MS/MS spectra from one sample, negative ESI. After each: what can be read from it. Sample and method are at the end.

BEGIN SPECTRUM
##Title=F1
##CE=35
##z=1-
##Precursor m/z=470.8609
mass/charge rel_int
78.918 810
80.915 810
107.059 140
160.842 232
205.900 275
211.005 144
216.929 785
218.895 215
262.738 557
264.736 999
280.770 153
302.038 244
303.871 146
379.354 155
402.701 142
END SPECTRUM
Likely inorganic or metal-containing ion. Retention 521 s.

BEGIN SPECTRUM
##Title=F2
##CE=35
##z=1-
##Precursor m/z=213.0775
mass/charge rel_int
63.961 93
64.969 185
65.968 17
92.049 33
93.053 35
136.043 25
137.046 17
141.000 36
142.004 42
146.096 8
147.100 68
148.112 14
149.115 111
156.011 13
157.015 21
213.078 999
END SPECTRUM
Small ions: 148.112 C10H14N-, 92.049 C6H6N-. No formula scored well. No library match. Retention 534 s.

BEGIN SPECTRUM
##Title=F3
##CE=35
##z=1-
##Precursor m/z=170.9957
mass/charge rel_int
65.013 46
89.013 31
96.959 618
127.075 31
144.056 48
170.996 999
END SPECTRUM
No formula scored well. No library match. Retention 492 s.

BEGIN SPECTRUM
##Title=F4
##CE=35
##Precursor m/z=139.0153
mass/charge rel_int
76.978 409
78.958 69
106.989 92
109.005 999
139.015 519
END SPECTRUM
Ion C3H8O4P-, likely [M-H]- of C3H9O4P; structure open. Retention 490 s.
Chance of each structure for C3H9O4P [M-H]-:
  14% Isopropyl dihydrogen phosphate, CC(C)OP(=O)(O)O
  9% 2-methoxyethylphosphonic acid, COCCP(=O)(O)O
  8% Trimethyl phosphate, COP(=O)(OC)OC
  7% 1-hydroxypropan-2-ylphosphonic acid, CC(CO)P(=O)(O)O
  4% 2-hydroxyethyl(hydroxymethyl)phosphinic acid, O=P(O)(CO)CCO
  58% other
Annotated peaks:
  139.015 = precursor
  109.005 = C2H6O3P- (loss of CH2O)
  106.989 = C2H4O3P- (loss of CH4O)
  78.958 = O3P- (loss of C3H8O)

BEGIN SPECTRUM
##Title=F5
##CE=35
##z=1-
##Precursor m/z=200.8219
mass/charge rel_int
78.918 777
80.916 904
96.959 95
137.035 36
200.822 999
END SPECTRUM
Likely inorganic or metal-containing ion. Retention 523 s.

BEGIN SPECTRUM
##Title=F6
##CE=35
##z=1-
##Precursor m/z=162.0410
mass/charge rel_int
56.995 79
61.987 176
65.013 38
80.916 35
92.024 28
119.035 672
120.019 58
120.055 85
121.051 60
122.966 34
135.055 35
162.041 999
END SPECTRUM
Precursor loses HNCO to 119.035. Small ions: 119.035 C5H3N4-. No formula scored well. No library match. Retention 486 s.

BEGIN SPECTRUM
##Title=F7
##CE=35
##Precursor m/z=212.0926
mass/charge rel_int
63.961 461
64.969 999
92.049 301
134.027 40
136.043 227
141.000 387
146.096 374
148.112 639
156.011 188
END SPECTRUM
Small ions: 146.096 C10H12N-, 92.049 C6H6N-. No formula scored well. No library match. The spectrum may be mixed. Retention 496 s.

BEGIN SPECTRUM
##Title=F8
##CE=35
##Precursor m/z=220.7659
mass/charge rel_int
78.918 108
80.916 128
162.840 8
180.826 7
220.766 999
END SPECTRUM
Likely inorganic or metal-containing ion. Retention 520 s.

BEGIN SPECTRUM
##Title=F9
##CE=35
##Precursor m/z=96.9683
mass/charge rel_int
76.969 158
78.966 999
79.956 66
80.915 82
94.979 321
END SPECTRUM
Likely inorganic or metal-containing ion. The spectrum may be mixed. Retention 504 s.

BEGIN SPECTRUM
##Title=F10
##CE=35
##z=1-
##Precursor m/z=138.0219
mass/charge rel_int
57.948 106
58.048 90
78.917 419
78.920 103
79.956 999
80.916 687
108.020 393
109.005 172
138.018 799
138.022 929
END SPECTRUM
Likely inorganic or metal-containing ion. Retention 535 s.

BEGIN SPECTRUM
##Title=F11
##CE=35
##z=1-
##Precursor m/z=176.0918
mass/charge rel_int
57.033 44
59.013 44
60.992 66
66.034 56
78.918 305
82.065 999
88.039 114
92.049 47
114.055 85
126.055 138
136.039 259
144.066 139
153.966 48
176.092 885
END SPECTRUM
Small ions: 114.055 C5H8NO2-, 88.039 C3H6NO2-, 82.065 C5H8N-. No formula scored well. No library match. Retention 511 s.

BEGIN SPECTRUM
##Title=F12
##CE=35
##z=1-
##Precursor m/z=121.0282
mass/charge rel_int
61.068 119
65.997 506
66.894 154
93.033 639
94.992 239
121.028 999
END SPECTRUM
Precursor loses CO to 93.033. Small ions: 93.033 C6H5O-. Possible markers: 93.033 (phenolate). No formula scored well. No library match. Retention 485 s.

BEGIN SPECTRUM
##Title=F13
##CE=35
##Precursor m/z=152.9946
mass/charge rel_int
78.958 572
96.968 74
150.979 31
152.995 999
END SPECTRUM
Likely inorganic or metal-containing ion. Retention 538 s.

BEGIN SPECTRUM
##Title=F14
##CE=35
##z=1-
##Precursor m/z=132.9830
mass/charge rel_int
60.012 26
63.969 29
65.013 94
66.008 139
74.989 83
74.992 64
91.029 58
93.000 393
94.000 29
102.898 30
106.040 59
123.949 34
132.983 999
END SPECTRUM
No formula scored well. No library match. Retention 541 s.

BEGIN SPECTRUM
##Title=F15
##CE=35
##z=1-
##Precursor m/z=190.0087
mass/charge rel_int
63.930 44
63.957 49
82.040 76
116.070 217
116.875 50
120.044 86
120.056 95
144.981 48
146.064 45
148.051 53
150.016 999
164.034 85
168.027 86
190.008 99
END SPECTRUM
No formula scored well. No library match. Retention 484 s.

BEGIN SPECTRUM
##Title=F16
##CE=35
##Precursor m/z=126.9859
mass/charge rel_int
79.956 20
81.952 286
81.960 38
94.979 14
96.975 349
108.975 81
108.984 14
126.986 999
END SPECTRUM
Likely inorganic or metal-containing ion. Retention 484 s.

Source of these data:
Instrument: Q Exactive
Time: 48 hours
Method: HILIC negative mode DDA
Treatment: 13C7,15N-labelled homarine
Material: marine particulate matter on filter
Dose: 90 nM
Setting: Puget Sound seawater, 8 m depth, summer
Latitude and longitude as deposited: 48.15 N, 123.01 W
Study: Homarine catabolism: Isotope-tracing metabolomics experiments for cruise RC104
